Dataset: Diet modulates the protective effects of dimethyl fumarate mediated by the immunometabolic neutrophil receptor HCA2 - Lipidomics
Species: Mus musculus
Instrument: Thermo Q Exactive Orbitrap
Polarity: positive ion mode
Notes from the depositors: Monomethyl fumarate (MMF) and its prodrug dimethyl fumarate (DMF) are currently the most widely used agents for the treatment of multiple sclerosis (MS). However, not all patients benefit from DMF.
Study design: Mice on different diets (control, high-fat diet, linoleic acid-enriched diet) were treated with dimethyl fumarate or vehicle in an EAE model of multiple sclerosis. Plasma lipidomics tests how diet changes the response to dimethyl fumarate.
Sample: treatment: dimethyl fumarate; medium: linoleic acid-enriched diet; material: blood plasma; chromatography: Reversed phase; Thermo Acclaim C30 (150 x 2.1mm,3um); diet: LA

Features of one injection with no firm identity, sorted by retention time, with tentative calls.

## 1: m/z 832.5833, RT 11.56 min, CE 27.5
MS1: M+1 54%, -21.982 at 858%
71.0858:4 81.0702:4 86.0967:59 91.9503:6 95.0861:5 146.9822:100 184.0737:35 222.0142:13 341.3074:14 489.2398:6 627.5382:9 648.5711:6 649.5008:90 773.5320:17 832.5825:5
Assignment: Likely formula C46H84NO8P ([M+Na]+, ion C46H84NNaO8P+). This scan alone may not settle the call.

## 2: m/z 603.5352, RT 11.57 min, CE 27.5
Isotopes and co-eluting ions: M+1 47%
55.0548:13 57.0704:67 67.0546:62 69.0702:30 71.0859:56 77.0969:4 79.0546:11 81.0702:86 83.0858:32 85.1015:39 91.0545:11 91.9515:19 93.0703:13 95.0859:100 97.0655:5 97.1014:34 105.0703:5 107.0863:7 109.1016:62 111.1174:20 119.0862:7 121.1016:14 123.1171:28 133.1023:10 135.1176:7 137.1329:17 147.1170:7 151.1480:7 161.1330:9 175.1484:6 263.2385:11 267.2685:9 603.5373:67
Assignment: Main product ions: 95.0859 C7H11+, 81.0702 C6H9+. Likely formula C39H72O5 ([M+H-H2O]+, ion C39H71O4+). Class: Glycerolipids.

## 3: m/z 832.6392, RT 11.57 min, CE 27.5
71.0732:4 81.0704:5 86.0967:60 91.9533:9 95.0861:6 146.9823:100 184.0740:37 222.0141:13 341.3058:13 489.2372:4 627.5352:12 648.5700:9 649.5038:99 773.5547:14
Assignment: [M+Na]+ of SM 42:4;O2, C47H89N2O6P. What was isolated is the M+1 isotope of that ion. The spectrum may be mixed.

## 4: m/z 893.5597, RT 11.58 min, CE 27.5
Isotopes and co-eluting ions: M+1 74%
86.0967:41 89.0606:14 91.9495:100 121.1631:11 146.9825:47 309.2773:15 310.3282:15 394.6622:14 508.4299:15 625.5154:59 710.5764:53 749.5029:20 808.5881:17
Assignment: Low-mass fragments fit 89.0606 C4H9O2+, 86.0967 C5H12N+. No confident formula. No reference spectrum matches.

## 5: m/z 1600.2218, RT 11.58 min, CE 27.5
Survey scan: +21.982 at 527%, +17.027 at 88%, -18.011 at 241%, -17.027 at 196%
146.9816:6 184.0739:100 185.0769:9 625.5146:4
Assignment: Best ion formula, uncertain: C90H173N2O16P2+.

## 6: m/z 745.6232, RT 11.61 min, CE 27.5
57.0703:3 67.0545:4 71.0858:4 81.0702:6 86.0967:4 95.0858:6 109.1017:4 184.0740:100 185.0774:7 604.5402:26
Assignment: Likely the lipid SM 37:1;O2 (C42H85N2O6P, [M+H]+). The spectrum may be mixed.

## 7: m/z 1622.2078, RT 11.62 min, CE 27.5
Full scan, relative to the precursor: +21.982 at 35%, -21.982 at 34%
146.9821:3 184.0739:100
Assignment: Best ion formula, uncertain: C90H172N2NaO16P2+.

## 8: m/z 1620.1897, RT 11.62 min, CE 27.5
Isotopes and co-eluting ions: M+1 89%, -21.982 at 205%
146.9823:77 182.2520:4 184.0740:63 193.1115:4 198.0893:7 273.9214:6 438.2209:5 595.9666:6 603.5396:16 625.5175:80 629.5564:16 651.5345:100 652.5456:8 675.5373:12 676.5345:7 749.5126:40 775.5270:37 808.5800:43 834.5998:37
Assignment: Best ion formula, uncertain: C92H169N2O16P2+. This ion alone may not settle the call. Much of the strong signal is not assigned to this ion.

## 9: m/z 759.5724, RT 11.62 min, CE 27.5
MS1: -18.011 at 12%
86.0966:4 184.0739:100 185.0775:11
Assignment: Likely the lipid PC 34:2 (C42H80NO8P, [M+H]+). What was isolated is the M+1 isotope of that ion.

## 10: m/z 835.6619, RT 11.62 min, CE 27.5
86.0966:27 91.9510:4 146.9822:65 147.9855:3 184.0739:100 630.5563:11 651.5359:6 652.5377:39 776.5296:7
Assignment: Likely the lipid SM 44:5;O2 (C49H91N2O6P, [M+H]+). The spectrum may be mixed.

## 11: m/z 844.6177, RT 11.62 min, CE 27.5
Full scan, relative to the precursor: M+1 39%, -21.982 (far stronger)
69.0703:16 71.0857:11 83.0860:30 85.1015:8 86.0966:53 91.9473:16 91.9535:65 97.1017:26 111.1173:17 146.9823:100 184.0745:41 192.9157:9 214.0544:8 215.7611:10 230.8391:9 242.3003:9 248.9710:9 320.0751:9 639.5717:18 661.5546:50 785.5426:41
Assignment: Mass differences fit C3H9N to 785.5426. Main product ions: 785.5426 C45H79NaO7P+, 146.9823 C2H5NaO4P+, 111.1173 C8H15+, 97.1017 C7H13+, 86.0966 C5H12N+, 83.0860 C6H11+. Likely formula C48H88NO7P ([M+Na]+, ion C48H88NNaO7P+).

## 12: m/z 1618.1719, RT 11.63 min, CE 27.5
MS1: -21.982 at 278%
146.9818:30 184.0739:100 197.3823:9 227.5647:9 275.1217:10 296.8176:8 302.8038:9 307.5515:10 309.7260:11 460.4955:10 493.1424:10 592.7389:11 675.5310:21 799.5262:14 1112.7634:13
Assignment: Best ion formula, uncertain: C90H168N2NaO16P2+.

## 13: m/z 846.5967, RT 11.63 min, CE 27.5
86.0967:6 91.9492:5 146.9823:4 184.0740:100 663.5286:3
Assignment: Composition C47H86NNaO8P+; not identified further. This scan alone may not settle the call. The spectrum may be mixed.

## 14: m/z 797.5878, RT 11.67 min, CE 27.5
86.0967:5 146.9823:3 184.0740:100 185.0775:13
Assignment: Best ion formula, uncertain: C45H83NO8P+. The spectrum may be mixed.

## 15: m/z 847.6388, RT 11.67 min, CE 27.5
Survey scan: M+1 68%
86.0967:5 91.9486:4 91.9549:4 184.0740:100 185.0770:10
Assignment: [M+H]+ of PC O-42:7, C50H88NO7P. What was isolated is the M+1 isotope of that ion.
